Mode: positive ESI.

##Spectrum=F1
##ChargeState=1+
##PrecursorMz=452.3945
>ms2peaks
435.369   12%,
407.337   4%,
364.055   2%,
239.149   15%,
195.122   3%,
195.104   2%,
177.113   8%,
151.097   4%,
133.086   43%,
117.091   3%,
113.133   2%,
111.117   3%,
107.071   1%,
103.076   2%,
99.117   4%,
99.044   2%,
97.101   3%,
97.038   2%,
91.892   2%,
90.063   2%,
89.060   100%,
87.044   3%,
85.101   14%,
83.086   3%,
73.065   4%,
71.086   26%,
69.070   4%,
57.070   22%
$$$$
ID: [M+NH4]+ of C24H50O6; a weak lead is CCCCCCCCCCCCCCOCCOCCOCCOCCOCCO or something close to it. Class: Organooxygen compounds. RT = 354 s.
Assigned peaks: m/z 57.070 C4H9+ | m/z 69.070 C5H9+ | m/z 71.086 C5H11+ | m/z 85.101 C6H13+ | m/z 239.149 C10H23O6+ | m/z 435.369 C24H51O6+
Chance of each structure for C24H50O6 [M+NH4]+: 0.55 CCCCCCCCCCCCCCOCCOCCOCCOCCOCCO | 0.45 something else

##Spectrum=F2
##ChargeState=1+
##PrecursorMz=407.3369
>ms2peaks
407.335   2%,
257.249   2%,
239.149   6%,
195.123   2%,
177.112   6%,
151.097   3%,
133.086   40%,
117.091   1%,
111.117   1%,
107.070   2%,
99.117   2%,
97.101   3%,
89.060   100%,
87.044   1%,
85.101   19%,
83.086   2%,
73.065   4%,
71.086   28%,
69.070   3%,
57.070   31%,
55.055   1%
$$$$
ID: Likely formula C22H46O6 ([M+H]+, ion C22H47O6+). RT = 354 s.
Assigned peaks: m/z 57.070 C4H9+ | m/z 71.086 C5H11+ | m/z 73.065 C4H9O+ | m/z 85.101 C6H13+ | m/z 239.149 C10H23O6+ | m/z 407.335 precursor
Chance of each structure for C22H46O6 [M+H]+: 0.30 Laureth-5, CCCCCCCCCCCCOCCOCCOCCOCCOCCO | 0.70 something else

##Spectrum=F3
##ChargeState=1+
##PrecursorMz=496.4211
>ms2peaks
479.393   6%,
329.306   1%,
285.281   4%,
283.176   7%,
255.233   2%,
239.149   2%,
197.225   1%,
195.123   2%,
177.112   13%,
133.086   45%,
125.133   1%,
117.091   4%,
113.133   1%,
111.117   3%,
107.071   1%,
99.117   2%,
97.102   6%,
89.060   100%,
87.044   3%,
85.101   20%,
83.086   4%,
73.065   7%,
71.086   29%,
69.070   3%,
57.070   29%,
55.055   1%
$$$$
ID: [M+NH4]+ of C26H54O7; a weak lead is 3,6,9,12,15,18-Hexaoxadotriacontan-1-ol, CCCCCCCCCCCCCCOCCOCCOCCOCCOCCOCCO or something close to it. Class: Organooxygen compounds. RT = 355 s.
Assigned peaks: m/z 57.070 C4H9+ | m/z 71.086 C5H11+ | m/z 73.065 C4H9O+ | m/z 85.101 C6H13+ | m/z 97.102 C7H13+ | m/z 283.176 C12H27O7+
Chance of each structure for C26H54O7 [M+NH4]+: 0.59 3,6,9,12,15,18-Hexaoxadotriacontan-1-ol, CCCCCCCCCCCCCCOCCOCCOCCOCCOCCOCCO | 0.41 something else

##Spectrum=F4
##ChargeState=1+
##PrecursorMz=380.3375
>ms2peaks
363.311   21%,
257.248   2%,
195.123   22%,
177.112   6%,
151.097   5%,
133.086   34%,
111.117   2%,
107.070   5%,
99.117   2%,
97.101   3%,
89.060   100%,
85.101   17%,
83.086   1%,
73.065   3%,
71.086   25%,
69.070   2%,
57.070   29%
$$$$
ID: Likely 3,6,9,12-Tetraoxatetracosan-1-ol, CCCCCCCCCCCCOCCOCCOCCOCCO or a close isomer (C20H42O5, [M+NH4]+). Class: Organooxygen compounds. RT = 355 s.
Assigned peaks: m/z 57.070 C4H9+ | m/z 71.086 C5H11+ | m/z 85.101 C6H13+ | m/z 107.070 C4H11O3+ | m/z 151.097 C6H15O4+ | m/z 195.123 C8H19O5+ | m/z 363.311 C20H43O5+
Chance of each structure for C20H42O5 [M+NH4]+: 0.81 3,6,9,12-Tetraoxatetracosan-1-ol, CCCCCCCCCCCCOCCOCCOCCOCCO | 0.05 2-[2-[2-[2-(5-methylundecoxy)ethoxy]ethoxy]ethoxy]ethanol, CCCCCCC(C)CCCCOCCOCCOCCOCCO | 0.14 something else

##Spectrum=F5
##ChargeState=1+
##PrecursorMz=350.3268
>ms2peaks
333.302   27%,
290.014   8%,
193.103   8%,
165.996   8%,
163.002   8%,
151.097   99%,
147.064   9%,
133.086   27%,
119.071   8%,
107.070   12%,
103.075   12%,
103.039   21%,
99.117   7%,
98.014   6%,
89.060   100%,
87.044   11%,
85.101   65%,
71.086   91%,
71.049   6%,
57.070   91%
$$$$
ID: [M+NH4]+ of C19H40O4; a weak lead is 2-[2-(2-tridecoxyethoxy)ethoxy]ethanol, CCCCCCCCCCCCCOCCOCCOCCO or something close to it. Class: Organooxygen compounds. RT = 355 s.
Assigned peaks: m/z 57.070 C4H9+ | m/z 71.049 C4H7O+ | m/z 71.086 C5H11+ | m/z 85.101 C6H13+ | m/z 87.044 C4H7O2+ | m/z 99.117 C7H15+ | m/z 103.039 C4H7O3+ | m/z 103.075 C5H11O2+ | m/z 107.070 C4H11O3+ | m/z 119.071 C5H11O3+ | m/z 151.097 C6H15O4+
Chance of each structure for C19H40O4 [M+NH4]+: 0.57 2-[2-(2-tridecoxyethoxy)ethoxy]ethanol, CCCCCCCCCCCCCOCCOCCOCCO | 0.07 2-[2-[2-(11-methyldodecoxy)ethoxy]ethoxy]ethanol, CC(C)CCCCCCCCCCOCCOCCOCCO | 0.36 something else

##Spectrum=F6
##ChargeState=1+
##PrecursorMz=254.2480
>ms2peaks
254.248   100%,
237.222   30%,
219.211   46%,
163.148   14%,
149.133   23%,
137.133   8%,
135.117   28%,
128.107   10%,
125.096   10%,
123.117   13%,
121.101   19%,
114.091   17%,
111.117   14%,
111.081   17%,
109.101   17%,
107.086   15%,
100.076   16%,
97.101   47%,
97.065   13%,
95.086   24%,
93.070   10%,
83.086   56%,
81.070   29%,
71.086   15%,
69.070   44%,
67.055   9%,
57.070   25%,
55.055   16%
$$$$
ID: Likely formula C16H31NO ([M+H]+, ion C16H32NO+). RT = 356 s.
Assigned peaks: m/z 55.055 C4H7+ | m/z 57.070 C4H9+ | m/z 67.055 C5H7+ | m/z 69.070 C5H9+ | m/z 71.086 C5H11+ | m/z 81.070 C6H9+ | m/z 83.086 C6H11+ | m/z 93.070 C7H9+ | m/z 95.086 C7H11+ | m/z 97.065 C6H9O+ | m/z 97.101 C7H13+ | m/z 100.076 C5H10NO+ | m/z 107.086 C8H11+ | m/z 109.101 C8H13+ | m/z 111.081 C7H11O+ | m/z 111.117 C8H15+ | m/z 114.091 C6H12NO+ | m/z 121.101 C9H13+ | m/z 123.117 C9H15+ | m/z 125.096 C8H13O+ | m/z 128.107 C7H14NO+ | m/z 135.117 C10H15+ | m/z 137.133 C10H17+ | m/z 219.211 C16H27+ | m/z 237.222 C16H29O+ | m/z 254.248 precursor

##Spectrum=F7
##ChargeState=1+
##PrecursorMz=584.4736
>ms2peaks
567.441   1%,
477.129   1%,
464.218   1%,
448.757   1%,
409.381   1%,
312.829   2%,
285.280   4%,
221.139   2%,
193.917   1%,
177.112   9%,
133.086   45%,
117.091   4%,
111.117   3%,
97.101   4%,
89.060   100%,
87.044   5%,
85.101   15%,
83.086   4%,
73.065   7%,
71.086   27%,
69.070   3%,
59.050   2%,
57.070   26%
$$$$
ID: [M+NH4]+ of C30H62O9; a weak lead is CCCCCCCCCCCCCCOCCOCCOCCOCCOCCOCCOCCOCCO or something close to it. Class: Organooxygen compounds. RT = 357 s.
Assigned peaks: m/z 57.070 C4H9+ | m/z 71.086 C5H11+ | m/z 73.065 C4H9O+ | m/z 85.101 C6H13+ | m/z 87.044 C4H7O2+ | m/z 89.060 C4H9O2+ | m/z 97.101 C7H13+ | m/z 117.091 C6H13O2+ | m/z 133.086 C6H13O3+ | m/z 177.112 C8H17O4+
Chance of each structure for C30H62O9 [M+NH4]+: 0.61 CCCCCCCCCCCCCCOCCOCCOCCOCCOCCOCCOCCOCCO | 0.39 something else

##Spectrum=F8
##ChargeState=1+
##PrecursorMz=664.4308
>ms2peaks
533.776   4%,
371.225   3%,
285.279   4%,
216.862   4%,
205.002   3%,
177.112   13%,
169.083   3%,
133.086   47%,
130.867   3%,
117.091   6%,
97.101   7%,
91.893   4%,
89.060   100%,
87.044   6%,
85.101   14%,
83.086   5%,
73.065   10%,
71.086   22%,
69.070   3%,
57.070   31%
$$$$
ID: Best ion formula, uncertain: C30H66NO12S+. RT = 357 s.
Assigned peaks: m/z 57.070 C4H9+ | m/z 71.086 C5H11+ | m/z 73.065 C4H9O+ | m/z 83.086 C6H11+ | m/z 85.101 C6H13+ | m/z 87.044 C4H7O2+ | m/z 89.060 C4H9O2+ | m/z 97.101 C7H13+ | m/z 117.091 C6H13O2+ | m/z 133.086 C6H13O3+ | m/z 177.112 C8H17O4+ | m/z 285.279 C18H37O2+
Chance of each structure for C30H62O12S [M+NH4]+: 0.45 CCCCCCCCCCCCCCOCCOCCOCCOCCOCCOCCOCCOCCOS(=O)(=O)O | 0.55 something else

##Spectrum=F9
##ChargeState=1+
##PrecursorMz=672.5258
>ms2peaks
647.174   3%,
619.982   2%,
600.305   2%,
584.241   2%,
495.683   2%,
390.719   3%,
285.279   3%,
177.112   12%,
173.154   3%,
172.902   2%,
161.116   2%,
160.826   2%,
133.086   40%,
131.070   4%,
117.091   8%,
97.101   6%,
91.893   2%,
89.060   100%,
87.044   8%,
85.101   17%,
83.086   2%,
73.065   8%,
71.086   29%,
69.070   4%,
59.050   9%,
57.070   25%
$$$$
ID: [M+NH4]+ of C34H70O11; a weak lead is CCCCCCCCCCCCCCOCCOCCOCCOCCOCCOCCOCCOCCOCCOCCO or something close to it. Class: Organooxygen compounds. RT = 358 s.
Assigned peaks: m/z 57.070 C4H9+ | m/z 59.050 C3H7O+ | m/z 69.070 C5H9+ | m/z 71.086 C5H11+ | m/z 73.065 C4H9O+ | m/z 85.101 C6H13+ | m/z 87.044 C4H7O2+ | m/z 89.060 C4H9O2+ | m/z 97.101 C7H13+ | m/z 117.091 C6H13O2+ | m/z 131.070 C6H11O3+ | m/z 133.086 C6H13O3+ | m/z 177.112 C8H17O4+
Chance of each structure for C34H70O11 [M+NH4]+: 0.59 CCCCCCCCCCCCCCOCCOCCOCCOCCOCCOCCOCCOCCOCCOCCO | 0.41 something else

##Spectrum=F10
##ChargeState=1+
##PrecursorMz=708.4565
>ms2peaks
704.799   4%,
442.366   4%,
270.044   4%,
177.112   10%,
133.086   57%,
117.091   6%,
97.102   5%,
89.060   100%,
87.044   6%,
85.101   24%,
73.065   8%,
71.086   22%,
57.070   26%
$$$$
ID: [M+NH4]+ of C32H66O13S; a weak lead is CCCCCCCCCCCCCCOCCOCCOCCOCCOCCOCCOCCOCCOCCOS(=O)(=O)O or something close to it. Class: Organic sulfuric acids and derivatives. RT = 358 s.
Assigned peaks: m/z 57.070 C4H9+ | m/z 71.086 C5H11+ | m/z 73.065 C4H9O+ | m/z 85.101 C6H13+ | m/z 87.044 C4H7O2+ | m/z 89.060 C4H9O2+ | m/z 97.102 C7H13+ | m/z 117.091 C6H13O2+ | m/z 133.086 C6H13O3+ | m/z 177.112 C8H17O4+ | m/z 270.044 C11H12NO5S+
Chance of each structure for C32H66O13S [M+NH4]+: 0.53 CCCCCCCCCCCCCCOCCOCCOCCOCCOCCOCCOCCOCCOCCOS(=O)(=O)O | 0.47 something else

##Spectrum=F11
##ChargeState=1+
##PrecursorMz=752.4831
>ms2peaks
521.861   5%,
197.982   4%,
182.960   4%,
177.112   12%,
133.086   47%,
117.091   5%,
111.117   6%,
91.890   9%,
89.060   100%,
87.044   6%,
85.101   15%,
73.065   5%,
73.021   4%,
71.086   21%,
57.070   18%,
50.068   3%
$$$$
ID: [M+NH4]+ of C34H70O14S; a weak lead is CCCCCCCCCCCCCCOCCOCCOCCOCCOCCOCCOCCOCCOCCOCCOS(=O)(=O)O or something close to it. Class: Organic sulfuric acids and derivatives. RT = 359 s.
Assigned peaks: m/z 57.070 C4H9+ | m/z 71.086 C5H11+ | m/z 73.065 C4H9O+ | m/z 85.101 C6H13+ | m/z 87.044 C4H7O2+ | m/z 89.060 C4H9O2+ | m/z 111.117 C8H15+ | m/z 117.091 C6H13O2+ | m/z 133.086 C6H13O3+ | m/z 177.112 C8H17O4+ | m/z 182.960 C3H3O7S+
Chance of each structure for C34H70O14S [M+NH4]+: 0.64 CCCCCCCCCCCCCCOCCOCCOCCOCCOCCOCCOCCOCCOCCOCCOS(=O)(=O)O | 0.36 something else

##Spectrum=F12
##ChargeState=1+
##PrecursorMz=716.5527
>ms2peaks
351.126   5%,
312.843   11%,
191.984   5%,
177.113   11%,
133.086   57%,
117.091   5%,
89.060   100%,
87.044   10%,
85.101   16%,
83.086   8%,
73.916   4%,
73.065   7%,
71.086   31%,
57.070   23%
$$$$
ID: [M+NH4]+ of C36H74O12; a weak lead is CCCCCCCCCCCCCCOCCOCCOCCOCCOCCOCCOCCOCCOCCOCCOCCO or something close to it. Class: Organooxygen compounds. RT = 359 s.
Assigned peaks: m/z 57.070 C4H9+ | m/z 71.086 C5H11+ | m/z 73.065 C4H9O+ | m/z 83.086 C6H11+ | m/z 85.101 C6H13+ | m/z 87.044 C4H7O2+ | m/z 89.060 C4H9O2+ | m/z 117.091 C6H13O2+ | m/z 133.086 C6H13O3+ | m/z 177.113 C8H17O4+
Chance of each structure for C36H74O12 [M+NH4]+: 0.57 CCCCCCCCCCCCCCOCCOCCOCCOCCOCCOCCOCCOCCOCCOCCOCCO | 0.43 something else

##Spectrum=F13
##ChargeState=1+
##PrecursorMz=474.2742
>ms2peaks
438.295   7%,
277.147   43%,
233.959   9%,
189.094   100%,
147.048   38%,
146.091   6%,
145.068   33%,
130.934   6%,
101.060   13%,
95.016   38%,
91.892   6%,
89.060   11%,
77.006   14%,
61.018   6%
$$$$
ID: By mass alone: 101.060 C5H9O2+, 89.060 C4H9O2+. RT = 362 s

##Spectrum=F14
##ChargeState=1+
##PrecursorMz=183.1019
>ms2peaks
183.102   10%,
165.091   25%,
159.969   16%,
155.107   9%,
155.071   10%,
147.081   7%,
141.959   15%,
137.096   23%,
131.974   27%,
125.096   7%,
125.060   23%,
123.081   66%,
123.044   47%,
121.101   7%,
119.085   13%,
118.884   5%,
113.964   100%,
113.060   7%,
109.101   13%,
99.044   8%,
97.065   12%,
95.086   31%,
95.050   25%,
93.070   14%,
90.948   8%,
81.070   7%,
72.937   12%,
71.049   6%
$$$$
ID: Likely formula C10H14O3 ([M+H]+, ion C10H15O3+). RT = 365 s.
Assigned peaks: m/z 71.049 C4H7O+ | m/z 81.070 C6H9+ | m/z 93.070 C7H9+ | m/z 95.050 C6H7O+ | m/z 95.086 C7H11+ | m/z 97.065 C6H9O+ | m/z 99.044 C5H7O2+ | m/z 109.101 C8H13+ | m/z 113.060 C6H9O2+ | m/z 119.085 C9H11+ | m/z 121.101 C9H13+ | m/z 123.044 C7H7O2+ | m/z 123.081 C8H11O+ | m/z 125.060 C7H9O2+ | m/z 125.096 C8H13O+ | m/z 137.096 C9H13O+ | m/z 147.081 C10H11O+ | m/z 155.071 C8H11O3+ | m/z 155.107 C9H15O2+ | m/z 165.091 C10H13O2+ | m/z 183.102 precursor

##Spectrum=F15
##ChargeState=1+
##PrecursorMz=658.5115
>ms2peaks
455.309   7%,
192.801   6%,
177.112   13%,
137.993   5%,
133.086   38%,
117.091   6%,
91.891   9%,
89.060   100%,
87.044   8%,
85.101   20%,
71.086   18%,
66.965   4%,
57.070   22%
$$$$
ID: [M+NH4]+ of C33H68O11; a weak lead is C13-Alcohol-10-ethoxylate, CCCCCCCCCCCCCOCCOCCOCCOCCOCCOCCOCCOCCOCCOCCO or something close to it. Class: Organooxygen compounds. RT = 366 s.
Assigned peaks: m/z 57.070 C4H9+ | m/z 71.086 C5H11+ | m/z 85.101 C6H13+ | m/z 87.044 C4H7O2+ | m/z 89.060 C4H9O2+ | m/z 117.091 C6H13O2+ | m/z 133.086 C6H13O3+ | m/z 177.112 C8H17O4+
Chance of each structure for C33H68O11 [M+NH4]+: 0.38 C13-Alcohol-10-ethoxylate, CCCCCCCCCCCCCOCCOCCOCCOCCOCCOCCOCCOCCOCCOCCO | 0.04 CC(C)CCCCCCCCCCOCCOCCOCCOCCOCCOCCOCCOCCOCCOCCO | 0.58 something else

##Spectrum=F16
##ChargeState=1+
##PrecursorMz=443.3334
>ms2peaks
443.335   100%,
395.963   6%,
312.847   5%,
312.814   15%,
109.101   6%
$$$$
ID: The ion is C23H48NaO6+. Another ion of the same compound would help confirm this. RT = 373 s

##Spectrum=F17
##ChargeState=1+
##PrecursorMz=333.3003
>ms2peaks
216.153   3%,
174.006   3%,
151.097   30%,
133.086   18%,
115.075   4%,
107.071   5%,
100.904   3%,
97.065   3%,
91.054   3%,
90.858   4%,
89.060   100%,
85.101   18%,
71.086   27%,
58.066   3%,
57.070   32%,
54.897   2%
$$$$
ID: [M+H]+ of C19H40O4; a weak lead is 2-[2-(2-tridecoxyethoxy)ethoxy]ethanol, CCCCCCCCCCCCCOCCOCCOCCO or something close to it. RT = 375 s.
Assigned peaks: m/z 57.070 C4H9+ | m/z 71.086 C5H11+ | m/z 85.101 C6H13+ | m/z 107.071 C4H11O3+ | m/z 151.097 C6H15O4+
Chance of each structure for C19H40O4 [M+H]+: 0.64 2-[2-(2-tridecoxyethoxy)ethoxy]ethanol, CCCCCCCCCCCCCOCCOCCOCCO | 0.04 2-[2-[2-(11-methyldodecoxy)ethoxy]ethoxy]ethanol, CC(C)CCCCCCCCCCOCCOCCOCCO | 0.32 something else

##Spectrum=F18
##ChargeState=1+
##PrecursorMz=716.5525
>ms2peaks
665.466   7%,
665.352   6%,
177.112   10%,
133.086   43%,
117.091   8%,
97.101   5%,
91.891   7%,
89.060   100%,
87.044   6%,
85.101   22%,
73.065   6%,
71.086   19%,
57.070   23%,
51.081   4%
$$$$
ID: [M+NH4]+ of C36H74O12; a weak lead is CCCCCCCCCCCCCCOCCOCCOCCOCCOCCOCCOCCOCCOCCOCCOCCO or something close to it. Class: Organooxygen compounds. RT = 381 s.
Assigned peaks: m/z 57.070 C4H9+ | m/z 71.086 C5H11+ | m/z 73.065 C4H9O+ | m/z 85.101 C6H13+ | m/z 87.044 C4H7O2+ | m/z 89.060 C4H9O2+ | m/z 97.101 C7H13+ | m/z 117.091 C6H13O2+ | m/z 133.086 C6H13O3+ | m/z 177.112 C8H17O4+
Chance of each structure for C36H74O12 [M+NH4]+: 0.57 CCCCCCCCCCCCCCOCCOCCOCCOCCOCCOCCOCCOCCOCCOCCOCCO | 0.43 something else

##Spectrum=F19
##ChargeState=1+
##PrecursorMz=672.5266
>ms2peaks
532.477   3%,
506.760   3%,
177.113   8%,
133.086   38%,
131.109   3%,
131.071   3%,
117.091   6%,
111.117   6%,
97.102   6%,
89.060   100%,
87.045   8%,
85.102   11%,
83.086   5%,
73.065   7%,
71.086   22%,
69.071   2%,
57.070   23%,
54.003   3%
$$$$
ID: [M+NH4]+ of C34H70O11; a weak lead is CCCCCCCCCCCCCCOCCOCCOCCOCCOCCOCCOCCOCCOCCOCCO or something close to it. Class: Organooxygen compounds. RT = 384 s.
Assigned peaks: m/z 57.070 C4H9+ | m/z 71.086 C5H11+ | m/z 73.065 C4H9O+ | m/z 83.086 C6H11+ | m/z 85.102 C6H13+ | m/z 87.045 C4H7O2+ | m/z 89.060 C4H9O2+ | m/z 97.102 C7H13+ | m/z 111.117 C8H15+ | m/z 117.091 C6H13O2+ | m/z 133.086 C6H13O3+ | m/z 177.113 C8H17O4+
Chance of each structure for C34H70O11 [M+NH4]+: 0.60 CCCCCCCCCCCCCCOCCOCCOCCOCCOCCOCCOCCOCCOCCOCCO | 0.40 something else

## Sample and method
Species: Homo sapiens
Mass spectrometer: Q Exactive
Sample metadata: material: skin swab
Title: Pharm vs Control Skin study
